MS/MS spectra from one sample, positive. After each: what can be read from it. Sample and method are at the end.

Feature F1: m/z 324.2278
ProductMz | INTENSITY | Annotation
324.227 | 999 | precursor
322.141 | 25 | 
313.727 | 22 | 
308.200 | 60 | 
307.203 | 265 | C17H27N2O3+ loss of NH3
283.103 | 17 | 
253.157 | 166 | C13H21N2O3+ loss of C4H9N
237.130 | 102 | 
236.128 | 614 | C13H18NO3+ loss of C4H12N2
236.070 | 20 | 
224.089 | 37 | 
179.071 | 91 | C10H11O3+ loss of C7H19N3
164.013 | 19 | 
162.083 | 19 | 
137.059 | 273 | C8H9O2+ loss of C9H21N3O
127.061 | 18 | 
123.041 | 20 | 
100.075 | 25 | C5H10NO+
-> Likely formula C17H29N3O3 ([M+H]+, ion C17H30N3O3+). (p = 0.89). Retention 34 s.
Ranked candidates for C17H29N3O3 [M+H]+: 0.07 COc1cc(CCC(=O)NCCCNCCCCN)ccc1O (in silico) | 0.04 COc1ccc(CCC(=O)NCCCNCCCCN)cc1O (in silico) | 0.03 COc1cc(CCC(=O)NCCCCNCCCN)ccc1O (in silico) | 0.86 other

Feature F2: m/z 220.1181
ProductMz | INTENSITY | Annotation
220.118 | 999 | precursor
216.026 | 61 | 
211.203 | 70 | 
202.109 | 445 | C9H16NO4+ loss of H2O
184.094 | 171 | 
180.995 | 103 | 
175.091 | 93 | 
173.127 | 133 | 
173.027 | 67 | 
158.065 | 110 | 
142.087 | 63 | C7H12NO2+ loss of C2H6O3
131.073 | 86 | 
129.058 | 67 | 
124.076 | 89 | C7H10NO+ loss of C2H8O4
122.058 | 645 | 
100.043 | 72 | 
90.056 | 460 | C3H8NO2+ loss of C6H10O3
86.098 | 116 | 
-> Likely pantothenic acid, CC(C)(CO)C(O)C(=O)NCCC(=O)O (C9H17NO5, [M+H]+). Class: Organooxygen compounds. (p = 0.83). Retention 36 s.
Ranked candidates for C9H17NO5 [M+H]+: 0.83 pantothenic acid, CC(C)(CO)C(O)C(=O)NCCC(=O)O | 0.17 other

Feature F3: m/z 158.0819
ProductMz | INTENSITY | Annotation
158.081 | 999 | precursor
156.041 | 31 | 
153.958 | 61 | 
148.014 | 24 | 
141.071 | 41 | 
140.069 | 140 | 
139.013 | 30 | 
138.031 | 35 | 
137.039 | 24 | 
128.987 | 25 | 
126.061 | 28 | 
125.037 | 24 | 
116.070 | 398 | C5H10NO2+ loss of C2H2O
113.077 | 61 | 
112.112 | 26 | 
112.077 | 997 | C6H10NO+ loss of CH2O2
106.991 | 71 | 
97.065 | 30 | 
-> Likely N-acetylproline, CC(=O)N1CCCC1C(=O)O (C7H11NO3, [M+H]+). Class: Carboxylic acids and derivatives. This scan alone may not settle the call. (p = 0.88). Retention 37 s.
Ranked candidates for C7H11NO3 [M+H]+: 0.88 N-acetylproline, CC(=O)N1CCCC1C(=O)O | 0.12 other

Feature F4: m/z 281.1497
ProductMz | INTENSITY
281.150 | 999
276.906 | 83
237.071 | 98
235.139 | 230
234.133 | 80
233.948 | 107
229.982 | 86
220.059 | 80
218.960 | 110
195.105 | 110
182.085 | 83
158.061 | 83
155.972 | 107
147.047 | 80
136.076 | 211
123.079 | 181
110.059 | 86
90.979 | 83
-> Ion formula C14H21N2O4+; adduct and structure open. This scan alone may not settle the call. Retention 40 s.

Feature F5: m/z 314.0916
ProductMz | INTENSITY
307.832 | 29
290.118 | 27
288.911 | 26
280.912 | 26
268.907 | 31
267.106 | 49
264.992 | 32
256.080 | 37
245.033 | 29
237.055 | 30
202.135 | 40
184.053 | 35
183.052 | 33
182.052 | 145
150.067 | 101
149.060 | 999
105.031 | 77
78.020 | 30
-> No confident match or formula. Retention 41 s.

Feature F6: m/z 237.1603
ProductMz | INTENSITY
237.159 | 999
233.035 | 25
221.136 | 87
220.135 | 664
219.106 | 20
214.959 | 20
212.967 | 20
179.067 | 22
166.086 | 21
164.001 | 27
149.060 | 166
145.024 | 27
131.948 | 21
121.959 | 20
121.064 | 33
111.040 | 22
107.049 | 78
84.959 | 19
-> Ion formula C13H21N2O2+; adduct and structure open. This scan alone may not settle the call. Retention 43 s.

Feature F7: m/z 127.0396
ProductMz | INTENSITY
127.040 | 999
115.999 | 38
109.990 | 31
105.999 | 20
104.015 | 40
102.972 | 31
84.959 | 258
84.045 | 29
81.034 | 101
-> Tentative composition C6H7O3+. This scan alone may not settle the call. Retention 51 s.

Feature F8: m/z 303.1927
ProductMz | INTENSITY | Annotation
303.194 | 114 | precursor
301.157 | 87 | 
286.186 | 159 | 
285.181 | 999 | C14H25N2O4+ loss of H2O
284.068 | 94 | 
277.023 | 67 | 
257.126 | 87 | 
239.172 | 112 | 
238.866 | 72 | 
196.045 | 67 | 
176.029 | 102 | 
172.100 | 112 | 
160.003 | 99 | 
159.007 | 67 | 
127.097 | 146 | 
126.089 | 315 | 
98.064 | 102 | 
84.080 | 87 | C5H10N+
-> Likely formula C14H26N2O5 ([M+H]+, ion C14H27N2O5+). This scan alone may not settle the call. (p = 0.72). Retention 56 s.

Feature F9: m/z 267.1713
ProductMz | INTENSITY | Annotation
267.169 | 999 | precursor
251.152 | 119 | 
250.145 | 443 | C14H20NO3+ loss of NH3
249.897 | 40 | 
249.164 | 47 | 
238.208 | 52 | 
231.057 | 40 | 
205.024 | 47 | 
186.025 | 54 | 
179.072 | 40 | 
154.997 | 38 | 
145.050 | 51 | 
142.092 | 54 | 
138.066 | 116 | 
137.059 | 522 | C8H9O2+ loss of C6H14N2O
136.937 | 45 | 
127.042 | 49 | 
105.034 | 42 | C7H5O+ loss of C7H18N2O2
-> Tentative composition C14H23N2O3+. (p = 0.77). Retention 58 s.
Ranked candidates for C14H22N2O3 [M+H]+: 0.18 COc1cc(CCC(=O)NCCCCN)ccc1O | 0.82 other

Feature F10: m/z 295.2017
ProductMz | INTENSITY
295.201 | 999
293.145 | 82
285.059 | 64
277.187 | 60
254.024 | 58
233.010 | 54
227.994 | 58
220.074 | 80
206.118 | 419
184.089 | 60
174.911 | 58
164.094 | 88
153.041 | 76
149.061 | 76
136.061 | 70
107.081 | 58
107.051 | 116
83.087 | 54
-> Tentative composition C16H27N2O3+. Retention 60 s.

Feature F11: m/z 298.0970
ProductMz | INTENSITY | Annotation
298.099 | 259 | precursor
296.201 | 183 | 
251.086 | 67 | 
243.046 | 41 | 
240.955 | 37 | 
238.082 | 43 | 
227.026 | 55 | 
208.121 | 39 | 
207.120 | 50 | 
145.017 | 43 | 
137.062 | 98 | 
136.062 | 999 | C5H6N5+ loss of C6H10O3S
125.035 | 46 | C5H5N2O2+ loss of C6H11N3OS
120.038 | 72 | 
119.032 | 51 | 
118.072 | 39 | 
95.092 | 37 | 
87.079 | 47 | 
-> Likely formula C11H15N5O3S ([M+H]+, ion C11H16N5O3S+). (p = 0.87). Retention 66 s.

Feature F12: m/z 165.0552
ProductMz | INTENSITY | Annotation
165.055 | 999 | precursor
163.006 | 23 | 
153.955 | 14 | 
140.032 | 22 | 
137.060 | 415 | C8H9O2+ loss of CO
125.990 | 19 | 
124.088 | 70 | 
123.045 | 152 | C7H7O2+ loss of C2H2O
120.979 | 21 | 
118.983 | 22 | 
109.065 | 61 | C7H9O+ loss of C2O2
84.955 | 56 | 
82.075 | 16 | 
-> Ion formula C9H9O3+; adduct and structure open. This scan alone may not settle the call. (p = 0.90). Retention 68 s.

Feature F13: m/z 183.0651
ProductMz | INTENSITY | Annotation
183.064 | 103 | precursor
171.040 | 32 | 
166.058 | 88 | 
165.055 | 999 | C9H9O3+ loss of H2O
159.973 | 43 | 
141.952 | 31 | 
138.063 | 50 | 
137.059 | 458 | C8H9O2+ loss of CH2O2
124.047 | 28 | 
123.044 | 236 | C7H7O2+ loss of C2H4O2
109.068 | 26 | 
97.971 | 23 | 
-> Likely formula C9H10O4 ([M+H]+, ion C9H11O4+). This scan alone may not settle the call. (p = 0.93). Retention 68 s.
Ranked candidates for C9H10O4 [M+H]+: 0.30 3,5-Dihydroxyphenylpropionoic acid, O=C(O)CCc1cc(O)cc(O)c1 | 0.05 Dihydrocaffeic acid, O=C(O)CCc1ccc(O)c(O)c1 | 0.65 other

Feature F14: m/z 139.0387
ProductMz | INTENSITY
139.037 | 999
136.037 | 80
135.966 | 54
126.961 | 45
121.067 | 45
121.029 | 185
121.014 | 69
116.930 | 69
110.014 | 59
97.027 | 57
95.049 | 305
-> Precursor loses H2O to 121.029, C2H2O to 97.027, CO2 to 95.049. Ranked ion formulas (unconfirmed): C7H7O3+ (score 0.90, explains 34%). If C7H7O3+: fragment formulas: 121.029 C7H5O2+, 95.049 C6H7O+. Retention 73 s.

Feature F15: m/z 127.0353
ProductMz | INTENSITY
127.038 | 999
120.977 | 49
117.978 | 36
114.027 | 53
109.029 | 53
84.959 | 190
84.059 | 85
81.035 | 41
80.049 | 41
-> No confident match or formula. Retention 76 s.

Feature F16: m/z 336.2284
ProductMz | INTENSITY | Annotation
336.228 | 999 | precursor
334.015 | 16 | 
319.202 | 41 | C18H27N2O3+ loss of NH3
311.047 | 15 | 
286.068 | 28 | 
271.074 | 11 | 
237.036 | 22 | 
234.973 | 17 | 
208.126 | 12 | 
207.122 | 75 | 
206.118 | 523 | C12H16NO2+ loss of C6H14N2O
191.014 | 12 | 
150.060 | 16 | 
149.058 | 27 | 
114.088 | 18 | 
112.112 | 11 | 
107.047 | 17 | 
95.902 | 15 | 
-> Likely formula C18H29N3O3 ([M+H]+, ion C18H30N3O3+). This scan alone may not settle the call. (p = 0.79). Retention 89 s.

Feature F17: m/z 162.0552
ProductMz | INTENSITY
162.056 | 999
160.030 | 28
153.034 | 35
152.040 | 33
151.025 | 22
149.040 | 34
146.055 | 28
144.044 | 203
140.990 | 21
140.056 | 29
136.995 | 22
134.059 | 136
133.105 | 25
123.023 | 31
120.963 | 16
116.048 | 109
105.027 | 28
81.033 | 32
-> Ion formula C9H8NO2+; adduct and structure open. Possibly formed in the source. Retention 91 s.

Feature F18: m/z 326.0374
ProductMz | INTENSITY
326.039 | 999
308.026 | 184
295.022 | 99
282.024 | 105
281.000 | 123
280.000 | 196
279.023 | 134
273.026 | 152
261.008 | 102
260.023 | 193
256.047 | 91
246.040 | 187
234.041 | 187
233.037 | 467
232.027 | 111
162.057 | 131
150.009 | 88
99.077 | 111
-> Likely Urothion, CSc1c(C(O)CO)sc2nc3nc(N)[nH]c(=O)c3nc12 (C11H11N5O3S2, [M+H]+). Retention 92 s.

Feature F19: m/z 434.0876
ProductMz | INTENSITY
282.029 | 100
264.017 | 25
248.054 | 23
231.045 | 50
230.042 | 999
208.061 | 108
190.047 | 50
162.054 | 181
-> Ranked ion formulas (unconfirmed): C15H20N3O10S+ (score 0.33, explains 100%). Retention 95 s.

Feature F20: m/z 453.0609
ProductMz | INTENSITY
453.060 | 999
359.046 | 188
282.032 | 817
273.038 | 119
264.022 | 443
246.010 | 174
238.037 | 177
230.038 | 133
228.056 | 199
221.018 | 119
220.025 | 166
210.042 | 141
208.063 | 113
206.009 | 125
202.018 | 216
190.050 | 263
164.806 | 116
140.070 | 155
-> Ranked ion formulas (unconfirmed): C18H17N2O10S+ (score 0.20, explains 96%). Retention 97 s.

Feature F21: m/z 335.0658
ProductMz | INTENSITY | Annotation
335.065 | 450 | precursor
333.160 | 72 | 
282.032 | 403 | 
265.083 | 64 | C12H13N2O5+ loss of CH3NaS
264.997 | 79 | 
241.246 | 69 | 
220.028 | 121 | C7H10NO5S+ loss of C6H6NNa
211.052 | 79 | 
208.060 | 114 | C10H10NO4+ loss of C3H6NNaOS
206.118 | 999 | C12H16NO2+ loss of CNNaO3S
204.009 | 129 | C8H7NNaO2S+ loss of C5H9NO3
203.134 | 64 | 
190.185 | 67 | 
174.963 | 69 | 
162.055 | 62 | C9H8NO2+ loss of C4H8NNaO3S
150.061 | 129 | 
149.057 | 129 | C7H10NaO2+ loss of C6H6N2O3S
121.066 | 134 | C8H9O+
-> [M+Na]+ of C13H16N2O5S; best candidate, uncertain: Acetaminophen mercapturate, CC(=O)Nc1ccc(O)c(SCC(NC(C)=O)C(=O)O)c1. Class: Carboxylic acids and derivatives. Another ion of the same compound would help confirm this. (p = 0.70). Retention 98 s.

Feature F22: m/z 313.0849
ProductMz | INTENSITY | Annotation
313.085 | 457 | precursor
271.072 | 404 | 
254.051 | 97 | 
253.063 | 99 | C11H13N2O3S+ loss of C2H4O2
228.040 | 74 | 
225.069 | 159 | C10H13N2O2S+ loss of C3H4O3
208.042 | 412 | C10H10NO2S+ loss of C3H7NO3
185.048 | 74 | C5H13O5S+ loss of C8H4N2
184.042 | 74 | C8H10NO2S+ (*Sc1cc(NC(C)=O)ccc1O)
182.026 | 235 | C8H8NO2S+ (*Sc1cc(NC(C)=O)ccc1O)
166.031 | 459 | C8H8NOS+ loss of C5H9NO4
162.022 | 159 | C5H8NO3S+ (*SCC(NC(C)=O)C(=O)O)
149.060 | 999 | C9H9O2+ loss of C4H8N2O3S
141.020 | 74 | 
140.013 | 251 | 
130.037 | 76 | 
106.036 | 76 | 
105.031 | 97 | 
-> Likely Acetaminophen mercapturate, CC(=O)Nc1ccc(O)c(SCC(NC(C)=O)C(=O)O)c1 (C13H16N2O5S, [M+H]+). Class: Carboxylic acids and derivatives. (p = 0.71). Retention 98 s.
Ranked candidates for C13H16N2O5S [M+H]+: 0.71 Acetaminophen mercapturate, CC(=O)Nc1ccc(O)c(SCC(NC(C)=O)C(=O)O)c1 | 0.29 other

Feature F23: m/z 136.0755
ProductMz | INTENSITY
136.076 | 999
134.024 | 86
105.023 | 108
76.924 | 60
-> Tentative composition C8H10NO+. Retention 102 s.

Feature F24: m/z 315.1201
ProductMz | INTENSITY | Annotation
313.345 | 28 | 
290.894 | 32 | 
251.079 | 52 | 
248.146 | 25 | 
231.044 | 24 | 
217.124 | 28 | 
201.017 | 26 | 
194.965 | 34 | 
181.053 | 34 | 
177.038 | 25 | 
164.036 | 28 | 
154.095 | 30 | 
150.065 | 129 | 
149.059 | 999 | C9H9O2+ (*CCOC(=O)c1ccccc1)
149.028 | 38 | 
124.991 | 26 | 
105.034 | 112 | C7H5O+ benzoyl
100.878 | 34 | 
-> Likely Diethylene glycol dibenzoate, O=C(OCCOCCOC(=O)c1ccccc1)c1ccccc1 (C18H18O5, [M+H]+). This scan alone may not settle the call. (p = 0.79). Retention 111 s.
Ranked candidates for C18H18O5 [M+H]+: 0.79 Diethylene glycol dibenzoate, O=C(OCCOCCOC(=O)c1ccccc1)c1ccccc1 | 0.21 other

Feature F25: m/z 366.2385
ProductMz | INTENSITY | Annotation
366.238 | 999 | precursor
347.161 | 25 | 
343.876 | 19 | 
328.918 | 19 | 
322.035 | 22 | 
301.136 | 26 | 
297.135 | 19 | 
260.005 | 20 | 
237.140 | 42 | C16H17N2+ loss of C3H15NO4
236.128 | 332 | C13H18NO3+ loss of C6H14N2O
217.076 | 28 | 
179.073 | 31 | 
172.156 | 28 | 
156.139 | 22 | C9H18NO+
137.060 | 216 | C8H9O2+
137.038 | 23 | 
112.029 | 22 | 
86.095 | 22 | 
-> Likely formula C19H31N3O4 ([M+H]+, ion C19H32N3O4+). Class: Phenols. This scan alone may not settle the call. (p = 0.90). Retention 113 s.
Ranked candidates for C19H31N3O4 [M+H]+: 0.18 COc1cc(CCC(=O)NCCCNCCCCNC(C)=O)ccc1O (in silico) | 0.82 other

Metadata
Source: Homo sapiens
MS platform: impact
Extract: ethanol-water (9:1)
Method: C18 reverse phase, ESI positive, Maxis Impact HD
Time: day 24
Clinical group: healthy
Material: feces
Dataset: Malawi Legume Study
